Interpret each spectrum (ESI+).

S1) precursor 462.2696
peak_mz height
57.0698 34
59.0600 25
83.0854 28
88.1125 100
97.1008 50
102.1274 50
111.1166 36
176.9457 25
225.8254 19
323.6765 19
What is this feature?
Fragments with one fitting formula: 111.1166 C8H15+, 102.1274 C6H16N+, 97.1008 C7H13+, 83.0854 C6H11+, 59.0600 C2H7N2+, 57.0698 C4H9+. No confident formula. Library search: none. The spectrum may be mixed. Retention 1134 s. Energy setting: 30.

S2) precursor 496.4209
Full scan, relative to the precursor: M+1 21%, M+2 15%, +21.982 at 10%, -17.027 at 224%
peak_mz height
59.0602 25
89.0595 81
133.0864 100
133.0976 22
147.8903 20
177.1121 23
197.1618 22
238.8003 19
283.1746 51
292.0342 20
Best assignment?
Tentative composition C26H58NO7+. Confidence 0.68. Retention 1134 s. Energy setting: 30.
Annotated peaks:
- 283.1746: C12H27O7+
Possible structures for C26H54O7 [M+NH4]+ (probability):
- 3,6,9,12,15,18-Hexaoxadotriacontan-1-ol, CCCCCCCCCCCCCCOCCOCCOCCOCCOCCOCCO: 0.14
- CCCCCCCCCCCCC(C)OCCOCCOCCOCCOCCOCCO (in silico): 0.12
- none of these: 0.74

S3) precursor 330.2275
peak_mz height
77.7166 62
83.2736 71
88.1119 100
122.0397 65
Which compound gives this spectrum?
Composition C17H32NO5+; not identified further. This scan alone may not settle the call. Much of the strong signal is not assigned to this ion. The spectrum may be mixed. Retention 1134 s. Energy setting: 30.

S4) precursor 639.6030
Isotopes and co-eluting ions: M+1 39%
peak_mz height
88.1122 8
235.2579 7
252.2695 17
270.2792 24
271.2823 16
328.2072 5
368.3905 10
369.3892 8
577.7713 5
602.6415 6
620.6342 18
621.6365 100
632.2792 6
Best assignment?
Tentative composition C39H79N2O4+. Another ion of the same compound would help confirm this. Much of the strong signal is not assigned to this ion. Retention 1134 s. Energy setting: 30.

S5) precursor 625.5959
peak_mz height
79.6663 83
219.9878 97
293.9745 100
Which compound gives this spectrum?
Tentative composition C39H78NO4+. The selected precursor is its M+1 isotope peak. Retention 1137 s. Energy setting: 30.

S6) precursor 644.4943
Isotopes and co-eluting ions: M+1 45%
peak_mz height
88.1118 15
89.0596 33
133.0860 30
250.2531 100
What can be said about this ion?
Tentative composition C32H70NO11+. Class: Organooxygen compounds. This scan alone may not settle the call. Confidence 0.83. Retention 1137 s. Energy setting: 30.
Annotated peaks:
- 250.2531: C17H32N+
- 133.0860: C6H13O3+
- 89.0596: C4H9O2+

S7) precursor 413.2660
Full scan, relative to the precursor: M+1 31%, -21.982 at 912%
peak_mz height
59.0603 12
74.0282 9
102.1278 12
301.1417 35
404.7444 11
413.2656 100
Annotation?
Composition C24H38NaO4+; not identified further. This scan alone may not settle the call. Retention 1137 s. Energy setting: 30.

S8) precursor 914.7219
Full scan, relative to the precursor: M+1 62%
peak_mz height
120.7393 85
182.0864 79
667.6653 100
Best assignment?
Tentative composition C59H96NO6+. This scan alone may not settle the call. Much of the strong signal is not assigned to this ion. Retention 1138 s. Energy setting: 30.

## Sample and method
Instrument: Thermo Orbitrap ID-X Tribrid
Sample: run type: pooled QC; method: positive mode lipidomics, C18; chromatography: Reversed phase; Thermo Accucore Vanquish C18+ UHPLC (100 x 2.1mm, 1.5um); material: Worms
Data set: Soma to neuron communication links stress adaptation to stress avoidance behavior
